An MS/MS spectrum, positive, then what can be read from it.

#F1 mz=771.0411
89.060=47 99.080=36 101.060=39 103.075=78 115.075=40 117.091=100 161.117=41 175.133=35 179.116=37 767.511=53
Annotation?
Small ions: 89.060 C4H9O2+. Commonly read as 89.060 (polyethylene glycol unit), though other structures fit. tR 2847 s.

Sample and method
Sample origin: Nocardia
Instrument: maXis
Preparation in this study: Cultures grown in DMBgly, KsB, MM9 or R4 media; extracts analysed by LC-MS/MS on a maXis qTOF.
Medium: MM9
Strain: IFM0406
Project: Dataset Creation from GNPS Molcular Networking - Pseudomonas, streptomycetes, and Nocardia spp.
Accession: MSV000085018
